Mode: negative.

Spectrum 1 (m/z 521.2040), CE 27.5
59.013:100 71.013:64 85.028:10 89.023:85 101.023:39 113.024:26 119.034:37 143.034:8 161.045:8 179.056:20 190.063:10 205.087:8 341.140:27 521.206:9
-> Ranked ion formulas (unconfirmed): C27H29N4O7- (94% of fragment height).

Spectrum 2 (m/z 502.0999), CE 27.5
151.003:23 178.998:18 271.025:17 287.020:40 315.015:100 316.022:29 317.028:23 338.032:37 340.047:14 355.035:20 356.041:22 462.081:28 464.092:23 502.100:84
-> Mass differences fit C6H10O4 to 356.041, C6H10O5 to 340.047.

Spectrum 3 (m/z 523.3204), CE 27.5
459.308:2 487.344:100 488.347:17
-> Tentatively Asiatic Acid, CC1CCC2(C(=O)O)CCC3(C)C(=CCC4C5(C)CC(O)C(O)C(C)(CO)C5CCC43C)C2C1C (C30H48O5, [M+Cl]-). Estimated probability 0.56.
Assigned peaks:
487.344 C30H47O5- (loss of HCl)

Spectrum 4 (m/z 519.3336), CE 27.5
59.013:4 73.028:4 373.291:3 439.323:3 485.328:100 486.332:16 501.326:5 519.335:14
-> Composition C30H47O7-; not identified further.

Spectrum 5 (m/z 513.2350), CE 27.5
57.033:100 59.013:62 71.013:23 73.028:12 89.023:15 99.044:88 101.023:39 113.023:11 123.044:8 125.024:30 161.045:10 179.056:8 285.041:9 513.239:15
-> Ranked ion formulas (unconfirmed): C26H33N4O7- (93% of fragment height).

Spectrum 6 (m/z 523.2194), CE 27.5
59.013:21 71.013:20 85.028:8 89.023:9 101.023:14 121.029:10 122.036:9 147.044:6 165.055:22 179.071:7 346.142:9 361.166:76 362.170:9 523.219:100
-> Mass differences fit C6H10O5 to 361.166. Small ions: 122.036 C5H4N3O-. Ranked ion formulas (unconfirmed): C27H31N4O7- (91% of fragment height).

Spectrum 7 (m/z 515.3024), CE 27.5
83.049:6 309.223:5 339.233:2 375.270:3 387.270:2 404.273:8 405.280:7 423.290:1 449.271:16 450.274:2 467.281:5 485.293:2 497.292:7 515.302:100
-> Ion formula probably C30H43O7-. Estimated probability 0.57.
Assigned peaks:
515.302 precursor
497.292 C30H41O6- (loss of H2O)
485.293 C29H41O6- (loss of CH2O)
467.281 C29H39O5- (loss of CH4O2)
449.271 C29H37O4- (loss of CH6O3)
423.290 C28H39O3- (loss of C2H4O4)
405.280 C28H37O2-
404.273 C28H36O2-•
387.270 C28H35O-
375.270 C27H35O-
339.233 C23H31O2-
309.223 C22H29O-

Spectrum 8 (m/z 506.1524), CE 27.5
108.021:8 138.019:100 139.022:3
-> [M+CH3COO]- of C18H25NO12; a weak lead is CC1OC(OC2C(Oc3ccc([N+](=O)[O-])cc3)OC(CO)C(O)C2O)C(O)C(O)C1O or something close to it. Class: Benzene and substituted derivatives. Estimated probability 0.50.
Ranked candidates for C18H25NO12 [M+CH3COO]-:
CC1OC(OC2C(Oc3ccc([N+](=O)[O-])cc3)OC(CO)C(O)C2O)C(O)C(O)C1O 0.38
not listed 0.62
Assigned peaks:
138.019 C6H4NO3-

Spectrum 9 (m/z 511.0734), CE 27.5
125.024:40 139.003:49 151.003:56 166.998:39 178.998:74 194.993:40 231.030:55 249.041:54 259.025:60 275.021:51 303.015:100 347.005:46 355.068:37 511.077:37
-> Ion formula probably C21H19O15-. Estimated probability 0.70.
Assigned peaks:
511.077 precursor
355.068 C15H15O10-
275.021 C13H7O7-
259.025 C13H7O6-
249.041 C12H9O6-
231.030 C12H7O5-
125.024 C6H5O3-

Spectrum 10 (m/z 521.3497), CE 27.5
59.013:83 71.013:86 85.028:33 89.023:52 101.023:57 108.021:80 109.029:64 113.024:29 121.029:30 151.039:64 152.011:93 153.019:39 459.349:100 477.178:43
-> Small ions: 108.021 C4H2N3O-.

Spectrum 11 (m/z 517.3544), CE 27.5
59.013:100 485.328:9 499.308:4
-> Ranked ion formulas (unconfirmed): C32H45N4O2- (80% of fragment height).

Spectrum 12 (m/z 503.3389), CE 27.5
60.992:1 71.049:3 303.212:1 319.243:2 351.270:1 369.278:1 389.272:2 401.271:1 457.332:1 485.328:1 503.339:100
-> Mass differences fit H2O to 485.328. Ranked ion formulas (unconfirmed): C31H43N4O2- (91% of fragment height). If C31H43N4O2-: fragments: 485.328 C31H41N4O-, 457.332 C30H41N4-, 401.271 C26H33N4-, 389.272 C25H33N4-, 351.270 C25H35O-, 319.243 C24H31-, 303.212 C23H27-.

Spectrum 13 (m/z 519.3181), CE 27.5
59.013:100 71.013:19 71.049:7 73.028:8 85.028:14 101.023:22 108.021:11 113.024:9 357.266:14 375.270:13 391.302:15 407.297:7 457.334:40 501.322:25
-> Mass differences fit C6H10O5 to 357.266. Small ions: 108.021 C4H2N3O-.

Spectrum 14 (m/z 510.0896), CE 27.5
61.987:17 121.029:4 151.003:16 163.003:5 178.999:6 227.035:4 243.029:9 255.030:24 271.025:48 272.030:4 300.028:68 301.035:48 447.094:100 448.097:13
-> Ion formula probably C21H20NO14-. Estimated probability 0.58.
Assigned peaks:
301.035 C15H9O7-
300.028 C15H8O7-•
243.029 C13H7O5-
121.029 C7H5O2-

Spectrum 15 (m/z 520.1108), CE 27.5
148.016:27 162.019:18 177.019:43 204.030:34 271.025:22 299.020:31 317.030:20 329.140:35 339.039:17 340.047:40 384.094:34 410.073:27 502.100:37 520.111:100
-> Ion C23H22NO13-, likely [M-H]- of C23H23NO13; structure open. Estimated probability 0.80.
Assigned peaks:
520.111 precursor
502.100 C23H20NO12- (loss of H2O)
410.073 C17H16NO11-
384.094 C16H18NO10-
340.047 C17H10NO7-
339.039 C17H9NO7-•
317.030 C15H9O8-
204.030 C10H6NO4-
177.019 C9H5O4-

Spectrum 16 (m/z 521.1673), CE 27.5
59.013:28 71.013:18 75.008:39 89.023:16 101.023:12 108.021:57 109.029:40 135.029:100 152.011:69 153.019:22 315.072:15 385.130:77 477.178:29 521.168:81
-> Mass differences fit CO2 to 477.178. Small ions: 108.021 C4H2N3O-.

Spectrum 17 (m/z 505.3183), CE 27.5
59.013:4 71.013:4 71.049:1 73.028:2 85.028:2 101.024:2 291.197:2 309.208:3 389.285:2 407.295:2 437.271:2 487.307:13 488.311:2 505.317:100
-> Ranked ion formulas (unconfirmed): C30H41N4O3- (85% of fragment height).

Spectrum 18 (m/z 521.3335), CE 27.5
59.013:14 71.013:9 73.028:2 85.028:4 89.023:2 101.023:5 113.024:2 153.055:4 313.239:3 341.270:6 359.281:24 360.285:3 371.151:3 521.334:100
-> Mass differences fit C6H10O5 to 359.281, C6H12O6 to 341.270.

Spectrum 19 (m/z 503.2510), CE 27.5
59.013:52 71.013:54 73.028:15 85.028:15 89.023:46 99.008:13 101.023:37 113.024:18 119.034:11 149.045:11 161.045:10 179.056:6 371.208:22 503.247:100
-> Ranked ion formulas (unconfirmed): C25H35N4O7- (89% of fragment height).

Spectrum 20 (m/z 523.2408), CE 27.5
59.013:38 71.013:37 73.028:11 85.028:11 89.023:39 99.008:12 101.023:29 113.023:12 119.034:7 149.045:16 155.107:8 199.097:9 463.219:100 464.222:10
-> Mass differences fit C2H4O2 to 463.219. Ranked ion formulas (unconfirmed): C24H35N4O9- (89% of fragment height).

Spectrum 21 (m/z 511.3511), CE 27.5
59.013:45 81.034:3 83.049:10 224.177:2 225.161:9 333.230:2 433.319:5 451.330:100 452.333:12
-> Ion formula probably C26H47N4O6-. Class: Lactams. Estimated probability 0.85.
Assigned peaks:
451.330 C24H43N4O4- (loss of C2H4O2)
433.319 C24H41N4O3- (loss of C2H6O3)
225.161 C12H21N2O2-

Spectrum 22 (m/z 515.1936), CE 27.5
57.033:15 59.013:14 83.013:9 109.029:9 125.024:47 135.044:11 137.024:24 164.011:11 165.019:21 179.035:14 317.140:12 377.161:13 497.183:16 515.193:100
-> Mass differences fit H2O to 497.183. Ranked ion formulas (unconfirmed): C28H27N4O6- (93% of fragment height).

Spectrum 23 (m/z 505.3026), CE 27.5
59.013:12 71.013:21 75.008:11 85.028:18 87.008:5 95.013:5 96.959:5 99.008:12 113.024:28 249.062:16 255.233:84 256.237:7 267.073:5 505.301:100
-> Ranked ion formulas (unconfirmed): C26H41N4O6- (83% of fragment height).

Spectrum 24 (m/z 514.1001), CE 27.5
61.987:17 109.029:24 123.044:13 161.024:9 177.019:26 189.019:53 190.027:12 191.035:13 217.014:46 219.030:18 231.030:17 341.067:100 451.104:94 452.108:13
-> Ranked ion formulas (unconfirmed): C16H26N3O12P2- (92% of fragment height).

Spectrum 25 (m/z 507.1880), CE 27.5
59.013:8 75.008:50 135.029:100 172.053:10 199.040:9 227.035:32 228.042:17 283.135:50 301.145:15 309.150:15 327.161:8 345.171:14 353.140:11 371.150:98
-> Ranked ion formulas (unconfirmed): C26H27N4O7- (97% of fragment height).

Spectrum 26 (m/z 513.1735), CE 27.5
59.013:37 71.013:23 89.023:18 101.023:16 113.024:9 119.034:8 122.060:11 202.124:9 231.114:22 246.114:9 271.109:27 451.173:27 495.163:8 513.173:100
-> Ion C22H29N2O12-, likely [M-H]- of C22H30N2O12; structure open. Estimated probability 0.93.
Assigned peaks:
513.173 precursor
495.163 C22H27N2O11- (loss of H2O)
451.173 C21H27N2O9- (loss of CH2O3)
271.109 C15H15N2O3-
246.114 C14H16NO3-
231.114 C13H15N2O2-
202.124 C13H16NO-
122.060 C7H8NO-
119.034 C4H7O4-
113.024 C5H5O3-

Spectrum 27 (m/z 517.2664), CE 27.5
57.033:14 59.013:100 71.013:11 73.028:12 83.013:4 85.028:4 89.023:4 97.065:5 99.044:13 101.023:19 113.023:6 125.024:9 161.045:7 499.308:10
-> Ranked ion formulas (unconfirmed): C26H37N4O7- (82% of fragment height).

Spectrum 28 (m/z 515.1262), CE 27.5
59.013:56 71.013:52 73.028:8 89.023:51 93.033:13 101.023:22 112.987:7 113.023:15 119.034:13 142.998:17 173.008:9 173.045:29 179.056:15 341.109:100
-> Ranked ion formulas (unconfirmed): C19H23N4O13- (94% of fragment height).

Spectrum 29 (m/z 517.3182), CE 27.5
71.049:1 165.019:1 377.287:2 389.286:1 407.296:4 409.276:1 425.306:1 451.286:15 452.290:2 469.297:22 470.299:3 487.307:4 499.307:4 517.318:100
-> Ion formula probably C30H45O7-. Estimated probability 0.86.
Assigned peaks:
517.318 precursor
499.307 C30H43O6- (loss of H2O)
487.307 C29H43O6- (loss of CH2O)
469.297 C29H41O5- (loss of CH4O2)
451.286 C29H39O4- (loss of CH6O3)
425.306 C28H41O3- (loss of C2H4O4)
409.276 C27H37O3-
407.296 C28H39O2-
165.019 C8H5O4-
